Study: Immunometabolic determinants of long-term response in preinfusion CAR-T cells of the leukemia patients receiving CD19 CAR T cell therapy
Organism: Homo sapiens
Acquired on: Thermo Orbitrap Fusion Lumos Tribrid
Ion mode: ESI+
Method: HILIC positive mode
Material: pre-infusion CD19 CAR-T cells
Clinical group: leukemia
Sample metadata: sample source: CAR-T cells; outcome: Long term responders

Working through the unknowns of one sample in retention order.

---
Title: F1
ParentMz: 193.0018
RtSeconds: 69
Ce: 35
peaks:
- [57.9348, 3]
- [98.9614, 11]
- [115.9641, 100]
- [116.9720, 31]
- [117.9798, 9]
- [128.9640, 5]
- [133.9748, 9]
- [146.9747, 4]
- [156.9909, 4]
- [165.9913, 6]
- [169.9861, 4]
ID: Likely inorganic or metal-containing ion. Confidence 0.80.

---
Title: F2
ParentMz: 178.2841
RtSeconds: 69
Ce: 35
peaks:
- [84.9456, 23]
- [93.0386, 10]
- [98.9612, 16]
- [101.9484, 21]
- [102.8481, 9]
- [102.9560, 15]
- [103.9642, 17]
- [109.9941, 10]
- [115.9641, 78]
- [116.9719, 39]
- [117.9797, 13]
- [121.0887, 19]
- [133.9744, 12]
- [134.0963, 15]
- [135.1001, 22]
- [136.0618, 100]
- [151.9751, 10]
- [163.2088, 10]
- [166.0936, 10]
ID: Unassigned.

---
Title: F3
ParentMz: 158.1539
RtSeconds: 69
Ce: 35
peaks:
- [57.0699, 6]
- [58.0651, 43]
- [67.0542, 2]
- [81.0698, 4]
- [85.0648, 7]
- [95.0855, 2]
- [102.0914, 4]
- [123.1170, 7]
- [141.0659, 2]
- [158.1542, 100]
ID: [M+H]+ of C9H19NO; best candidate, uncertain: 2,2,6,6-Tetramethyl-4-piperidinol, CC1(C)CC(O)CC(C)(C)N1. Confidence 0.57.
Candidates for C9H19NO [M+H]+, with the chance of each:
- 2,2,6,6-Tetramethyl-4-piperidinol, CC1(C)CC(O)CC(C)(C)N1, p=0.57
- other, p=0.43
Annotated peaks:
- 158.1542 C9H20NO+ precursor
- 123.1170 C9H15+
- 102.0914 C5H12NO+
- 85.0648 C5H9O+
- 81.0698 C6H9+
- 58.0651 C3H8N+
- 57.0699 C4H9+

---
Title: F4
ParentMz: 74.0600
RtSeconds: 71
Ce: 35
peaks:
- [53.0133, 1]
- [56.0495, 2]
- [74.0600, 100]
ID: Ion C3H8NO+, likely [M+H]+ of C3H7NO; structure open. A better scan would help confirm this. Confidence 0.91. The spectrum may be mixed.
Candidates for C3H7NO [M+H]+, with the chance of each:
- N-Methylacetamide, CNC(C)=O, p=0.24
- Dimethylformamide, CN(C)C=O, p=0.10
- Propanamide, CCC(N)=O, p=0.04
- Oxazolidine, C1COCN1, p=0.04
- Acetone oxime, CC(C)=NO, p=0.03
- other, p=0.55
Annotated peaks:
- 74.0600 C3H8NO+ precursor
- 56.0495 C3H6N+

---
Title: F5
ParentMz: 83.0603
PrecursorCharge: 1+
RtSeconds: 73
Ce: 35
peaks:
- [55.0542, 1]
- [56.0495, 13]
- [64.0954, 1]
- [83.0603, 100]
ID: Ion C4H7N2+, likely [M+H]+ of C4H6N2; structure open. Confidence 0.77.
Candidates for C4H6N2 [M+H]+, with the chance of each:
- Fomepizole, Cc1cn[nH]c1, p=0.17
- 1-Methylimidazole, Cn1ccnc1, p=0.13
- 2-Methylimidazole, Cc1ncc[nH]1, p=0.08
- other, p=0.62
Annotated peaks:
- 83.0603 C4H7N2+ precursor
- 56.0495 C3H6N+

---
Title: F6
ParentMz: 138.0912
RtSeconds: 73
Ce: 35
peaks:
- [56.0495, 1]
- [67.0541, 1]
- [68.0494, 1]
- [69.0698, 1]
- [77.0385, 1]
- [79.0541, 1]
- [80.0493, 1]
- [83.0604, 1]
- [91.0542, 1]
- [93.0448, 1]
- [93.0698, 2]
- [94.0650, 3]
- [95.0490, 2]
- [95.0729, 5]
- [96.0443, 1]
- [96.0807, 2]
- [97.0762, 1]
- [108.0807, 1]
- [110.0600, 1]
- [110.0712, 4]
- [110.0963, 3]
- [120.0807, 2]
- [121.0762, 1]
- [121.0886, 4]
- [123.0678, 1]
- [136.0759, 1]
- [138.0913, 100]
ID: Ion C8H12NO+, likely [M+H]+ of C8H11NO; structure open. Confidence 0.82.
Candidates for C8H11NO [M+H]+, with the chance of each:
- 2,4,6-trimethylpyridin-3-ol, Cc1cc(C)c(O)c(C)n1, p=0.06
- (2,6-dimethyl-4-pyridinyl)methanol, Cc1cc(CO)cc(C)n1, p=0.05
- 4,5,6-trimethylpyridin-3-ol, Cc1ncc(O)c(C)c1C, p=0.03
- other, p=0.86
Annotated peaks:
- 138.0913 C8H12NO+ precursor
- 123.0678 C7H9NO+•
- 121.0886 C8H11N+•
- 120.0807 C8H10N+
- 110.0963 C7H12N+
- 110.0600 C6H8NO+
- 108.0807 C7H10N+
- 96.0807 C6H10N+
- 96.0443 C5H6NO+
- 95.0490 C6H7O+
- 94.0650 C6H8N+
- 93.0698 C7H9+
- 91.0542 C7H7+
- 80.0493 C5H6N+
- 79.0541 C6H7+
- 77.0385 C6H5+
- 69.0698 C5H9+
- 68.0494 C4H6N+
- 67.0541 C5H7+
- 56.0495 C3H6N+

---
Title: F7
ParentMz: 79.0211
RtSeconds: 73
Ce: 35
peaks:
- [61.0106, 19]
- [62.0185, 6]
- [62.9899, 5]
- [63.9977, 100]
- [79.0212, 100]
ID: Best structure, with high confidence: Dimethyl sulfoxide, C[S+](C)[O-] (C2H6OS, [M+H]+). Confidence 0.90.
Candidates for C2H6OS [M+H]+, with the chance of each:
- Dimethyl sulfoxide, C[S+](C)[O-], p=0.90
- other, p=0.10
Annotated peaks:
- 79.0212 C2H7OS+ precursor
- 62.9899 CH3OS+
- 61.0106 C2H5S+

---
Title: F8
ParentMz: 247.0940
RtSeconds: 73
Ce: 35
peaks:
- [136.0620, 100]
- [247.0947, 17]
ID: Ion C10H11N6O2+, likely [M+H]+ of C10H10N6O2; structure open. Confidence 0.83.
Candidates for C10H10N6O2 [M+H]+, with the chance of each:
- Nc1ncnc2c1ncn2C1CCC(=O)NC1=O (in silico), p=0.14
- other, p=0.86
Annotated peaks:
- 247.0947 C10H11N6O2+ precursor
- 136.0620 C5H6N5+
